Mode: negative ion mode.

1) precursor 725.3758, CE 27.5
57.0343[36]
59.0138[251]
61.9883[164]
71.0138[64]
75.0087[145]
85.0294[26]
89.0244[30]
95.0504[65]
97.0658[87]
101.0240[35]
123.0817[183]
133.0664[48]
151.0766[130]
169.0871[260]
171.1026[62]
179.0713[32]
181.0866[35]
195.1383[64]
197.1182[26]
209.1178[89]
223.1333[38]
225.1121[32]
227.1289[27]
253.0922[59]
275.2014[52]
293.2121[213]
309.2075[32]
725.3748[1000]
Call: Low-mass fragments fit 171.1026 C9H15O3-, 123.0817 C8H11O-, 97.0658 C6H9O-, 95.0504 C6H7O-, 89.0244 C3H5O3-, 85.0294 C4H5O2-, 75.0087 C2H3O3-, 71.0138 C3H3O2-, 59.0138 C2H3O2-, 57.0343 C3H5O-.

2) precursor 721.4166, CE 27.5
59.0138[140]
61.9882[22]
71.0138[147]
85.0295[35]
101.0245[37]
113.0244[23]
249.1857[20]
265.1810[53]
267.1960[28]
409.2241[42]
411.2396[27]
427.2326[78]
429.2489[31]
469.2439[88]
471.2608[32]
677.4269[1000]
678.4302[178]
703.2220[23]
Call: Ion C39H61O12-, likely [M-H]- of C39H62O12; structure open. Estimated probability 0.81.
Annotated peaks: 59.0138 = C2H3O2-; 71.0138 = C3H3O2-; 265.1810 = C16H25O3-; 409.2241 = C22H33O7-; 677.4269 = C38H61O10- (CO2 lost)

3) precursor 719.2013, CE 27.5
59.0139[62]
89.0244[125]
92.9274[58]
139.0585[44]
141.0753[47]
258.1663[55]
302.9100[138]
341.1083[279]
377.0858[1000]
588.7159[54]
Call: Low-mass fragments fit 89.0244 C3H5O3-, 59.0139 C2H3O2-.

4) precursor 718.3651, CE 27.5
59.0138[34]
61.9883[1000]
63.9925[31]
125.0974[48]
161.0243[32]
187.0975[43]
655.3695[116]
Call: Formula candidates: C34H56NO15- 0.88. If C34H56NO15-: fragments: 187.0975 C9H15O4-, 125.0974 C8H13O-.

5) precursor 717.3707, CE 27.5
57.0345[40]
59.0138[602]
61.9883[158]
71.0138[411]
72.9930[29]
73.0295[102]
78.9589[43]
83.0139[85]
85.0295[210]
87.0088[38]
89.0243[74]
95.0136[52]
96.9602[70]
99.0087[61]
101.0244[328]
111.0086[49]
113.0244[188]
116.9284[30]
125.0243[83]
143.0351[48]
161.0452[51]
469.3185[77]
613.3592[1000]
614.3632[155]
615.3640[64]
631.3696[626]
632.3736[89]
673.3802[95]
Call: Tentative composition C35H57O15-. Estimated probability 0.76.
Annotated peaks: 57.0345 = C3H5O-; 59.0138 = C2H3O2-; 71.0138 = C3H3O2-; 73.0295 = C3H5O2-; 83.0139 = C4H3O2-; 85.0295 = C4H5O2-; 89.0243 = C3H5O3-; 95.0136 = C5H3O2-; 99.0087 = C4H3O3-; 101.0244 = C4H5O3-; 111.0086 = C5H3O3-; 113.0244 = C5H5O3-; 125.0243 = C6H5O3-; 143.0351 = C6H7O4-; 161.0452 = C6H9O5-; 469.3185 = C26H45O7-; 613.3592 = C32H53O11- (C3H4O4 lost); 631.3696 = C32H55O12- (C3H2O3 lost); 673.3802 = C34H57O13- (CO2 lost)

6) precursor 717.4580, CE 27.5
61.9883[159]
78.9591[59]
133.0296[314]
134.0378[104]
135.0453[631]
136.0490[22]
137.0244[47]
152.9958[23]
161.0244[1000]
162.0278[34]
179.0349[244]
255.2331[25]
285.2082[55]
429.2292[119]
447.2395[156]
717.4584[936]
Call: Formula candidates: C33H71N2O10P2- 0.15.

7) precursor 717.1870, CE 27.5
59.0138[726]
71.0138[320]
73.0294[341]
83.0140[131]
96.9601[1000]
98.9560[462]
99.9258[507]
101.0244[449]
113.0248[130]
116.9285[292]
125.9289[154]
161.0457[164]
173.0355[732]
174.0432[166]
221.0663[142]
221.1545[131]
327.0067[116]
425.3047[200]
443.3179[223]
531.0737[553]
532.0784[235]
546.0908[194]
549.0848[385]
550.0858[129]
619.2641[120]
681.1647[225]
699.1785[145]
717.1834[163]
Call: Neutral losses: H2O to 699.1785. Low-mass fragments fit 161.0457 C6H9O5-, 113.0248 C5H5O3-, 101.0244 C4H5O3-, 83.0140 C4H3O2-, 73.0294 C3H5O2-, 71.0138 C3H3O2-, 59.0138 C2H3O2-.

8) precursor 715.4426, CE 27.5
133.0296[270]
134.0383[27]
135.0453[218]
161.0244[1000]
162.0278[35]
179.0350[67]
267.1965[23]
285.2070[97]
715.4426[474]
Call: Tentative composition C41H63O10-. Likely class: Prenol lipids. Estimated probability 0.79.
Annotated peaks: 133.0296 = C8H5O2-; 135.0453 = C8H7O2-; 161.0244 = C9H5O3-; 179.0350 = C9H7O4-; 285.2070 = C16H29O4-; 715.4426 = C41H63O10- precursor

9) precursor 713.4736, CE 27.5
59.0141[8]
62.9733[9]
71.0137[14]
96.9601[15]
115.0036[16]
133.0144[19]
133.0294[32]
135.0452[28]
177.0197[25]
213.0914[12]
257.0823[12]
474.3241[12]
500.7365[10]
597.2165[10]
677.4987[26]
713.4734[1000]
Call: Neutral losses: HCl to 677.4987. Low-mass fragments fit 115.0036 C4H3O4-, 71.0137 C3H3O2-, 59.0141 C2H3O2-.

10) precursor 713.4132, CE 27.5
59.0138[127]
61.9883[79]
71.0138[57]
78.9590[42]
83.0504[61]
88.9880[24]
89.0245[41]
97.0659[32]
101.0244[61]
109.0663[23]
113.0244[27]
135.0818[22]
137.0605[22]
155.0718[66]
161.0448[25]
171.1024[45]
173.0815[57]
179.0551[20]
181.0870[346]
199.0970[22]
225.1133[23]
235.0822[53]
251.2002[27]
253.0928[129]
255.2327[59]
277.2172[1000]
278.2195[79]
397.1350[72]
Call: Low-mass fragments fit 155.0718 C8H11O3-, 101.0244 C4H5O3-, 83.0504 C5H7O-, 71.0138 C3H3O2-, 59.0138 C2H3O2-.

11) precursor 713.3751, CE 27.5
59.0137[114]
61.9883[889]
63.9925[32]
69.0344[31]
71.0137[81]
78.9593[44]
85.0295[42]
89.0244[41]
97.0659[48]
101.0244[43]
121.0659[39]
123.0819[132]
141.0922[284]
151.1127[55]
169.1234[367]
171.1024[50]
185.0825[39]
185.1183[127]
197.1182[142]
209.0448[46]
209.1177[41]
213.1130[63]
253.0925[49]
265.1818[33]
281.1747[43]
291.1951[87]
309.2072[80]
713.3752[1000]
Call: Low-mass fragments fit 169.1234 C10H17O2-, 151.1127 C10H15O-, 141.0922 C8H13O2-, 123.0819 C8H11O-, 97.0659 C6H9O-, 71.0137 C3H3O2-, 59.0137 C2H3O2-.

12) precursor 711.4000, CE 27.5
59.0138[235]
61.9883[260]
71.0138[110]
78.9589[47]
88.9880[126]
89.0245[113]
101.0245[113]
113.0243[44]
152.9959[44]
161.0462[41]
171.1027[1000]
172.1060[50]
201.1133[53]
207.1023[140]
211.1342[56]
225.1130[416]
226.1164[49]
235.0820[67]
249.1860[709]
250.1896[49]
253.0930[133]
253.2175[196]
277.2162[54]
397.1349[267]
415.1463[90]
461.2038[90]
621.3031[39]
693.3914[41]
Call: Low-mass fragments fit 171.1027 C9H15O3-, 101.0245 C4H5O3-, 89.0245 C3H5O3-, 71.0138 C3H3O2-, 59.0138 C2H3O2-.

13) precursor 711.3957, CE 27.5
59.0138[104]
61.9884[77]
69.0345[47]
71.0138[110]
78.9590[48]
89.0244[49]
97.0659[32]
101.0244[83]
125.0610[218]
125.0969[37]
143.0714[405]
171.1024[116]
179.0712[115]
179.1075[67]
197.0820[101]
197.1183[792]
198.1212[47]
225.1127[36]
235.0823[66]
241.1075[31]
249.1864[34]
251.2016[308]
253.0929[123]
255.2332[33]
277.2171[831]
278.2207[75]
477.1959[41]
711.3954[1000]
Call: Tentative composition C37H59O13-. Estimated probability 0.65.
Annotated peaks: 59.0138 = C2H3O2-; 69.0345 = C4H5O-; 71.0138 = C3H3O2-; 89.0244 = C3H5O3-; 101.0244 = C4H5O3-; 125.0610 = C7H9O2-; 125.0969 = C8H13O-; 143.0714 = C7H11O3-; 171.1024 = C9H15O3-; 179.0712 = C10H11O3-; 179.1075 = C11H15O2-; 197.0820 = C10H13O4-; 197.1183 = C11H17O3-; 235.0823 = C9H15O7-; 249.1864 = C16H25O2-; 251.2016 = C16H27O2-; 253.0929 = C9H17O8-; 277.2171 = C18H29O2-; 711.3954 = C37H59O13- precursor

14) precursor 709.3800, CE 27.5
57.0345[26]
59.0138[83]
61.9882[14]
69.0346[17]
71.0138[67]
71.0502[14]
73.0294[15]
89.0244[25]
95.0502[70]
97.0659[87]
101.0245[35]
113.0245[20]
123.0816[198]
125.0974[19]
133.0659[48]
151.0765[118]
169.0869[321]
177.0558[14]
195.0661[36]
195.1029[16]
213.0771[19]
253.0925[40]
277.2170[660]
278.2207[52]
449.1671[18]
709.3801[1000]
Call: Tentative composition C37H57O13-. Estimated probability 0.66.
Annotated peaks: 59.0138 = C2H3O2-; 71.0138 = C3H3O2-; 95.0502 = C6H7O-; 97.0659 = C6H9O-; 101.0245 = C4H5O3-; 123.0816 = C8H11O-; 133.0659 = C9H9O-; 151.0765 = C9H11O2-; 169.0869 = C9H13O3-; 195.0661 = C10H11O4-; 277.2170 = C18H29O2-; 709.3801 = C37H57O13- precursor

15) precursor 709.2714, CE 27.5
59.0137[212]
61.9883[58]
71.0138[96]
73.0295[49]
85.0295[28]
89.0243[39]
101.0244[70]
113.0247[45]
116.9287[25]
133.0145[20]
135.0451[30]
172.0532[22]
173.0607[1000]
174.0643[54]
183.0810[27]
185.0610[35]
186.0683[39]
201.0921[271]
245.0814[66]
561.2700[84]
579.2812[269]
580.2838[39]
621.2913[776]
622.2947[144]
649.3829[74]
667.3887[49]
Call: Ion C34H45O16-, likely [M-H]- of C34H46O16; structure open. Estimated probability 0.72.
Annotated peaks: 59.0137 = C2H3O2-; 71.0138 = C3H3O2-; 73.0295 = C3H5O2-; 101.0244 = C4H5O3-; 113.0247 = C5H5O3-; 173.0607 = C11H9O2-; 201.0921 = C13H13O2-; 579.2812 = C30H43O11- (C4H2O5 lost); 621.2913 = C32H45O12- (C2O4 lost)

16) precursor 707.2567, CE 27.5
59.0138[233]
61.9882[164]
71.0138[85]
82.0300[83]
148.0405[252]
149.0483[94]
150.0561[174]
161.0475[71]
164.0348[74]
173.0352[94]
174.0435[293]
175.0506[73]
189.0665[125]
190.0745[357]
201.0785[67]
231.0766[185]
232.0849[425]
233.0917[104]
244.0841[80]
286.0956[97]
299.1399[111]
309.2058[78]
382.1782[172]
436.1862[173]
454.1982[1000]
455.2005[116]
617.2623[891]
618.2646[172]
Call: Low-mass fragments fit 150.0561 C8H8NO2-, 82.0300 C4H4NO-, 71.0138 C3H3O2-, 59.0138 C2H3O2-.

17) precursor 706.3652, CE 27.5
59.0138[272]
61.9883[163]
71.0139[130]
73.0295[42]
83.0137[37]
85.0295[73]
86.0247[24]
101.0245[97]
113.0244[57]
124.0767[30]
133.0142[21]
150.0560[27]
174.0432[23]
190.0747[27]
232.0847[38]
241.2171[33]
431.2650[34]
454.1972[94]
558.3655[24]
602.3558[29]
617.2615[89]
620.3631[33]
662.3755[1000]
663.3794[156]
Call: Neutral losses: CO2 to 662.3755. Low-mass fragments fit 113.0244 C5H5O3-, 101.0245 C4H5O3-, 85.0295 C4H5O2-, 71.0139 C3H3O2-, 59.0138 C2H3O2-.

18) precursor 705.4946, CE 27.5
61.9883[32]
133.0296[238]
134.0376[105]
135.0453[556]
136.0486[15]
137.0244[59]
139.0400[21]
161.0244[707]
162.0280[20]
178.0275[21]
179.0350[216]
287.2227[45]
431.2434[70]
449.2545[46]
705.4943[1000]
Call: Formula candidates: C41H69O9- 0.88. If right, neutral C41H70O9, [M-H]-. If C41H69O9-: main product ions: 449.2545 C25H37O7-, 287.2227 C16H31O4-, 179.0350 C9H7O4-, 161.0244 C9H5O3-, 137.0244 C7H5O3-, 135.0453 C8H7O2-, 133.0296 C8H5O2-.

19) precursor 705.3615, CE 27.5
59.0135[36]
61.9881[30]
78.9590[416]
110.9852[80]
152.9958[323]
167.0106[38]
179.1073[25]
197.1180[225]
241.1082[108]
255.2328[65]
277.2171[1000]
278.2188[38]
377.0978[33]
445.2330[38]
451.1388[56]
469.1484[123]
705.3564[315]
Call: Tentative composition C34H58O13P-. Estimated probability 0.51.
Annotated peaks: 78.9590 = O3P-; 110.9852 = CH4O4P-; 152.9958 = C3H6O5P-; 197.1180 = C11H17O3-; 241.1082 = C12H17O5-; 255.2328 = C16H31O2-; 277.2171 = C18H29O2-; 451.1388 = C18H28O11P-; 469.1484 = C18H30O12P-; 705.3564 = C34H58O13P- precursor

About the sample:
Species named by the depositors: Adiantum capillus-veneris
Instrument: Q Exactive
Data set: Reference metabolome of Adiantum capillus-veneris, several tissues, redundant spectra removed
